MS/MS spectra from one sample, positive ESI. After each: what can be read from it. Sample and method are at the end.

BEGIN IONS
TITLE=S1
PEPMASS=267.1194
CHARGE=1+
85.0288 59 C4H5O2+
87.0445 74 C4H7O2+
89.0601 166 C4H9O2+
103.0393 306 C4H7O3+
103.0757 71 C5H11O2+
125.0597 73 C7H9O2+
153.0544 147 C8H9O3+
185.0806 215 C9H13O4+
209.0788 77 C9H14NaO4+
209.1166 88 C12H17O3+
223.1535 87
234.9902 63
251.1253 144
267.1198 999 precursor
END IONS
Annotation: Best ion formula, uncertain: C12H20NaO5+. Eluted at 104 s.

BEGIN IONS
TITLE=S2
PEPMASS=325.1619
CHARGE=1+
85.0295 8
86.0613 14
89.0603 30 C4H9O2+
95.0502 9 C6H7O+
109.0664 10
116.0721 12
133.0875 20
149.0968 7 C10H13O+
267.1229 10
307.1217 9
307.1516 118 C15H24NaO5+
308.1549 24
309.1718 13
325.1617 999 precursor
END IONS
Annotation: C15H26NaO6+; most likely C15H26O6 as [M+Na]+. No structure assigned. Eluted at 117 s.

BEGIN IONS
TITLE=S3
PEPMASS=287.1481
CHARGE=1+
107.0494 312 C7H7O+
123.0441 230 C7H7O2+
135.0803 161 C9H11O+
139.0387 75 C7H7O3+
149.0961 74 C10H13O+
163.0752 498
164.0785 68
167.0701 999 C9H11O3+
168.0734 114
195.1013 417 C11H15O3+
196.1050 63
207.1377 138 C13H19O2+
211.0964 80 C11H15O4+
213.1119 428 C11H17O4+
END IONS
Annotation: C14H23O6+; most likely C14H22O6 as [M+H]+. No structure assigned. Eluted at 124 s.
Ranked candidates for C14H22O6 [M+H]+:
- 14% COc1cc(CCCO)cc(OC)c1OC(CO)CO
- 86% other

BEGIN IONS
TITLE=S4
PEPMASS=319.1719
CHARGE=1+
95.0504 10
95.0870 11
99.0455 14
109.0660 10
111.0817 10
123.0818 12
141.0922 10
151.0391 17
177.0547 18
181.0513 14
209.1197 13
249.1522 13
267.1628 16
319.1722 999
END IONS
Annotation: Composition C13H28NaO7+; not identified further. Another ion of the same compound would help confirm this. Eluted at 122 s.

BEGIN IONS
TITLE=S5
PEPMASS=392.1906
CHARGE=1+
107.0494 81 C7H7O+
135.0803 57 C9H11O+
149.0232 999 C8H5O3+
150.0265 179
163.0751 274 C10H11O2+
164.0788 42
167.0338 91 C8H7O4+
167.0701 523 C9H11O3+
168.0735 67
195.1014 297 C11H15O3+
196.1049 41
213.1119 821 C11H17O4+
214.1154 120
231.0653 36
END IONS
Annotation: [M+NH4]+ of C17H26O9; a weak lead is Dihydrosyringin, COc1cc(CCCO)cc(OC)c1OC1OC(CO)C(O)C(O)C1O or something close to it. Class: Organooxygen compounds. Eluted at 109 s.
Ranked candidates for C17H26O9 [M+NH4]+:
- 62% Dihydrosyringin, COc1cc(CCCO)cc(OC)c1OC1OC(CO)C(O)C(O)C1O
- 38% other

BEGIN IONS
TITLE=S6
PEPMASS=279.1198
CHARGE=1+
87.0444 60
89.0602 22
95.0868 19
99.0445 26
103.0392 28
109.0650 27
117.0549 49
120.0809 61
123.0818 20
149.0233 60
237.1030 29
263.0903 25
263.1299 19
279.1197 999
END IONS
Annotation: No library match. No confident formula. Fragments with one fitting formula: 120.0809 C8H10N+, 117.0549 C5H9O3+, 109.0650 C7H9O+, 103.0392 C4H7O3+, 99.0445 C5H7O2+, 89.0602 C4H9O2+, 87.0444 C4H7O2+. Eluted at 122 s.

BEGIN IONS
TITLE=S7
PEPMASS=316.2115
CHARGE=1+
102.0916 999 C5H12NO+
116.0708 92 C5H10NO2+
123.1169 207 C9H15+
167.0700 87 C9H11O3+
170.0570 83
182.0572 82
185.0804 111 C9H13O4+
194.0572 281
197.0806 236
200.1028 174
209.0806 213
263.0910 183
281.1014 88
316.2113 530 precursor
END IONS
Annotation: Best ion formula, uncertain: C16H30NO5+. A better scan would help confirm this. Eluted at 105 s.
Ranked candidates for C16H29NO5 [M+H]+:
- 26% COC(=O)CCC(=O)OCCN1C(C)(C)CC(O)CC1(C)C
- 74% other

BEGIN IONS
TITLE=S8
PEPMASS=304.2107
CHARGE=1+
99.0443 579 C5H7O2+
101.0601 414 C5H9O2+
123.0442 292 C7H7O2+
123.0819 237
137.0597 510 C8H9O2+
139.0390 607 C7H7O3+
143.1066 328 C8H15O2+
149.0959 438 C10H13O+
151.0388 282 C8H7O3+
207.1378 999 C13H19O2+
223.1324 571 C13H19O3+
225.1485 672 C13H21O3+
241.1427 589 C13H21O4+
243.1587 464 C13H23O4+
END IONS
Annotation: Best ion formula, uncertain: C15H30NO5+. A better scan would help confirm this. Eluted at 126 s.

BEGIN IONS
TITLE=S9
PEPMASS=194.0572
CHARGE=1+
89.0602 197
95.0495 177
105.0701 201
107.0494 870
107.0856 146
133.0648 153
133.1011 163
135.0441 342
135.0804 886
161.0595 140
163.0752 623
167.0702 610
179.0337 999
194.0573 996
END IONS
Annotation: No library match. No confident formula. Fragments with one fitting formula: 95.0495 C6H7O+, 89.0602 C4H9O2+. Eluted at 110 s.

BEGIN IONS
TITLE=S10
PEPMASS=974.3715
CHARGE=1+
115.0394 75 C5H7O3+
133.0497 68 C5H9O4+
153.0544 106 C8H9O3+
185.0807 999 C9H13O4+
186.0841 101
194.0575 79
197.0804 70 C10H13O4+
209.0807 217 C11H13O4+
227.0910 165 C11H15O5+
251.0910 52 C13H15O5+
263.0910 61 C14H15O5+
281.1017 186 C14H17O6+
317.1280 55
498.1498 64 C36H20NO2+
END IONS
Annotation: Best ion formula, uncertain: C40H64NO26+. Eluted at 112 s.

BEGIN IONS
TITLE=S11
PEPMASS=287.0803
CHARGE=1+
79.0547 23
81.0704 78 C6H9+
86.0968 22
97.0052 124 CH6O3P+
99.0807 65 C6H11O+
111.0207 39
123.0440 38
125.0594 21
135.0206 46 C4H8O3P+
177.0673 999 C7H14O3P+
178.0707 90
185.0802 24
242.1756 24
287.0801 319 precursor
END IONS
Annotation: [M+H]+ of C9H20O6P2; a weak lead is CCC1(COP(C)(=O)OC)COP(C)(=O)OC1 or something close to it. Eluted at 114 s.
Ranked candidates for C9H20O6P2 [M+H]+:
- 38% CCC1(COP(C)(=O)OC)COP(C)(=O)OC1
- 6% COP1(=O)OC(C)(P(=O)(OC)OC)CC1(C)C
- 56% other

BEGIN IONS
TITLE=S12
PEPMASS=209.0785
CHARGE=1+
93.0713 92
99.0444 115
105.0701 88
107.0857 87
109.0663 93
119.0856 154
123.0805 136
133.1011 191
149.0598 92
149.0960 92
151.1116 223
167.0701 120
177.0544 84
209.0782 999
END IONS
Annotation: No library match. No confident formula. Fragments with one fitting formula: 123.0805 C8H11O+, 107.0857 C8H11+, 99.0444 C5H7O2+. Eluted at 125 s.

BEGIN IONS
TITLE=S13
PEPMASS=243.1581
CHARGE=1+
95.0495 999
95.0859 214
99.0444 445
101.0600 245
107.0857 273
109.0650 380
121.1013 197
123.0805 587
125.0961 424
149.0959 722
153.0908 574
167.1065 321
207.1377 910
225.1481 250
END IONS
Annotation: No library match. No confident formula. Losses from the precursor: H2O to 225.1481, 2 H2O to 207.1377. Fragments with one fitting formula: 125.0961 C8H13O+, 123.0805 C8H11O+, 121.1013 C9H13+, 109.0650 C7H9O+, 107.0857 C8H11+, 101.0600 C5H9O2+, 99.0444 C5H7O2+, 95.0859 C7H11+, 95.0495 C6H7O+. Eluted at 124 s.

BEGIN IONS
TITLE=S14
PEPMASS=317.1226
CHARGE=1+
81.0340 121 C5H5O+
102.0916 999
123.1169 200 C9H15+
167.0701 170 C9H11O3+
170.0571 128 C8H10O4+•
182.0572 193 C9H10O4+•
185.0806 185 C9H13O4+
194.0572 594 C10H10O4+•
197.0806 479 C10H13O4+
200.1026 129
209.0805 450 C11H13O4+
251.0909 129 C13H15O5+
263.0910 335 C14H15O5+
281.1013 178 C14H17O6+
END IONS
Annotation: C14H21O8+; most likely C14H20O8 as [M+H]+. No structure assigned. Eluted at 107 s.

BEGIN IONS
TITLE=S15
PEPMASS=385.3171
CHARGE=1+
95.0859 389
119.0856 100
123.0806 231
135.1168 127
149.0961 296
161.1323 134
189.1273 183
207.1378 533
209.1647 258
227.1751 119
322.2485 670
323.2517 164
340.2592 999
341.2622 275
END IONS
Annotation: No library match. Tentative formulas, best first: C20H41N4O3+ (score 0.29, explains 90%). Losses from the precursor: C2H7N to 340.2592. Fragments with one fitting formula: 161.1323 C12H17+, 149.0961 C10H13O+, 135.1168 C10H15+, 123.0806 C8H11O+, 119.0856 C9H11+, 95.0859 C7H11+. Eluted at 119 s.

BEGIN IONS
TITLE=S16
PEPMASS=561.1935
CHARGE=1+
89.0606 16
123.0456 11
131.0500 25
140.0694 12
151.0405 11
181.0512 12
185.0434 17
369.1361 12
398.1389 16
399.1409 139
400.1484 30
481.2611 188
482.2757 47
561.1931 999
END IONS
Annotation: C26H34NaO12+; most likely C26H34O12 as [M+Na]+. No structure assigned. Eluted at 127 s.

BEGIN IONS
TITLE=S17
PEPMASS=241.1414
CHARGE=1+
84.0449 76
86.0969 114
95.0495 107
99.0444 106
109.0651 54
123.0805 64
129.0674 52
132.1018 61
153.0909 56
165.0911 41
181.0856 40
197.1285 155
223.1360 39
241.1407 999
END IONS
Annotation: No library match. No confident formula. Fragments with one fitting formula: 132.1018 C6H14NO2+, 86.0969 C5H12N+. Eluted at 113 s.

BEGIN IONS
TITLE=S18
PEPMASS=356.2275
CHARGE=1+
87.0453 169
89.0601 547 C4H9O2+
95.0505 144
95.0867 81
99.0454 175
101.0600 534 C5H9O2+
103.0392 999 C4H7O3+
109.0658 82 C7H9O+
133.0860 528 C6H13O3+
147.0667 138
163.0985 138 C10H13NO+•
283.1539 131
311.1697 475 C13H27O8+
339.1830 162
END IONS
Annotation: C15H34NO8+; most likely C15H30O8 as [M+NH4]+. No structure assigned. A better scan would help confirm this. Eluted at 119 s.

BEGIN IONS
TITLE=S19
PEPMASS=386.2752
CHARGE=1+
87.0446 238 C4H7O2+
89.0601 999 C4H9O2+
99.0454 69
107.0870 101
131.0720 107
133.0859 789 C6H13O3+
137.0960 277 C9H13O+
139.0406 75
177.1120 248 C8H17O4+
189.1298 74
207.1378 126 C13H19O2+
341.2167 289 C15H33O8+
342.2273 79
371.2276 198
END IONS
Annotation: Best ion formula, uncertain: C17H40NO8+. A better scan would help confirm this. Eluted at 127 s.

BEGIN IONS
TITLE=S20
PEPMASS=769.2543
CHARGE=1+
123.0441 500 C7H7O2+
124.0473 38
139.0388 999 C7H7O3+
140.0421 74
147.0439 138 C9H7O2+
153.0544 54 C8H9O3+
165.0544 222 C9H9O3+
185.0806 461 C9H13O4+
186.0841 53
207.0648 71 C11H11O4+
209.0813 38
273.0755 37
291.0858 426 C15H15O6+
292.0892 72
END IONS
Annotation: Best ion formula, uncertain: C35H45O19+. Eluted at 106 s.

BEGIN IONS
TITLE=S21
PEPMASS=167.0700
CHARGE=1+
81.0704 83 C6H9+
84.9602 347
102.9706 87
107.0858 132
109.0285 82 C6H5O2+
109.0650 184 C7H9O+
111.0443 227 C6H7O2+
121.1013 106
123.0441 71 C7H7O2+
123.0805 109 C8H11O+
125.0598 135 C7H9O2+
141.0545 210 C7H9O3+
141.0909 76
167.0701 999 precursor
END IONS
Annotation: Composition C9H11O3+; not identified further. Eluted at 109 s.

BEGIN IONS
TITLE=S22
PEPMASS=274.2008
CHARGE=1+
95.0495 373 C6H7O+
99.0444 355 C5H7O2+
109.0650 164 C7H9O+
135.0804 119 C9H11O+
151.1138 218
153.0908 999
154.0963 106
169.1221 247 C10H17O2+
184.0466 109
193.0544 137
211.1326 995 C12H19O3+
212.1363 140
229.1428 116 C12H21O4+
274.2010 259 precursor
END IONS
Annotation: C14H28NO4+; most likely C14H24O4 as [M+NH4]+. No structure assigned. Eluted at 114 s.

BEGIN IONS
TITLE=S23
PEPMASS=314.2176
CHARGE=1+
89.0602 677 C4H9O2+
99.0444 81 C5H7O2+
103.0757 999 C5H11O2+ from *CCOCCOC
104.0803 67
109.0663 56
133.0859 485 C6H13O3+
147.1015 332 C7H15O3+ from *CCOCCOCCOC
149.0597 172 C9H9O2+
151.0408 81
163.0390 63
177.1146 125
181.0494 79
297.1906 526 C13H29O7+
298.1945 125
END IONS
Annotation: [M+NH4]+ of C13H28O7, probably hexaethylene glycol monomethyl ether, COCCOCCOCCOCCOCCOCCO. Class: Organooxygen compounds. Eluted at 123 s.
Ranked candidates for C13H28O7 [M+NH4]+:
- 77% hexaethylene glycol monomethyl ether, COCCOCCOCCOCCOCCOCCO
- 23% other

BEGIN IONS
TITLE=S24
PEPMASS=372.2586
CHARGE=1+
87.0445 223 C4H7O2+
89.0602 966 C4H9O2+
90.0645 52
103.0392 142 C4H7O3+
131.0708 63 C6H11O3+
133.0859 950 C6H13O3+
134.0893 91
177.1119 288 C8H17O4+
185.0810 62 C9H13O4+
239.1481 65 C10H23O6+
283.1748 55 C12H27O7+
327.2007 999 C14H31O8+
328.2037 184
372.2587 168 precursor
END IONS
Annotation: C16H38NO8+; most likely C16H34O8 as [M+NH4]+. No structure assigned. Class: Organooxygen compounds. Eluted at 114 s.
Ranked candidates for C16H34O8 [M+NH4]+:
- 30% CCOCCOCCOCCOCCOCCOCCOCCO
- 5% CCC(O)COCCOCCOCCOCCOCCOCCO
- 65% other

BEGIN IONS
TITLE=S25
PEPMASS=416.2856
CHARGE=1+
87.0445 755 C4H7O2+
89.0601 999 C4H9O2+
90.0645 135
103.0392 707 C4H7O3+
103.0768 88
131.0719 172
133.0858 663 C6H13O3+
134.0909 92
147.0670 97
175.0988 92
177.1120 172 C8H17O4+
266.1013 99
284.1648 103
371.2268 108 C16H35O9+
END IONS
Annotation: C18H42NO9+; most likely C18H38O9 as [M+NH4]+. No structure assigned. Class: Organooxygen compounds. Eluted at 126 s.

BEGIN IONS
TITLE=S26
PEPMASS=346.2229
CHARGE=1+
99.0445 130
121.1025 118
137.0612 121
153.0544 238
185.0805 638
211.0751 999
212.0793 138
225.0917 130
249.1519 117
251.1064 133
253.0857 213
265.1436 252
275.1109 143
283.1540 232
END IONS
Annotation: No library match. No confident formula. Fragments with one fitting formula: 99.0445 C5H7O2+. Eluted at 122 s.

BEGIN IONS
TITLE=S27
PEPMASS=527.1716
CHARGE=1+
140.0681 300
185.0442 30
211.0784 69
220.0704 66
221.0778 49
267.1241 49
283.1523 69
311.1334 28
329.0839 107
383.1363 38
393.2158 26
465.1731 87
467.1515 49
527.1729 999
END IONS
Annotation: C22H32NaO13+; most likely C22H32O13 as [M+Na]+. No structure assigned. Eluted at 121 s.

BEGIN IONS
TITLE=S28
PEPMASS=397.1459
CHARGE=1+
104.1074 25
140.0679 16
167.0701 115 C9H11O3+
177.0696 12 C14H9+
184.0734 24 C9H12O4+•
185.0421 39 C6H10NaO5+
185.0830 16
219.0659 10
234.0859 123 C11H15NaO4+•
235.0935 151 C11H16NaO4+
236.1007 13
366.1349 10
367.1405 11
397.1458 999 precursor
END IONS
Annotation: C17H26NaO9+; most likely C17H26O9 as [M+Na]+. No structure assigned. Eluted at 108 s.
Ranked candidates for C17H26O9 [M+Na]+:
- 25% Dihydrosyringin, COc1cc(CCCO)cc(OC)c1OC1OC(CO)C(O)C(O)C1O
- 75% other

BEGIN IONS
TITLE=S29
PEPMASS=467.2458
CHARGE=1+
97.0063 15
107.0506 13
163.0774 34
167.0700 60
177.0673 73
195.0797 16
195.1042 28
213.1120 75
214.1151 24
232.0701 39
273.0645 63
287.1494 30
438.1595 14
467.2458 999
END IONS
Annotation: Composition C19H40NaO11+; not identified further. Another ion of the same compound would help confirm this. Eluted at 123 s.

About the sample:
Listed for the study as a whole: Homo sapiens, environmental samples
Acquired on: Orbitrap (Q-Exactive)
Study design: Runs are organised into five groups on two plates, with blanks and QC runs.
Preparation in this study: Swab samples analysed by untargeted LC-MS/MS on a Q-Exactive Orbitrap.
Material: swab
MassIVE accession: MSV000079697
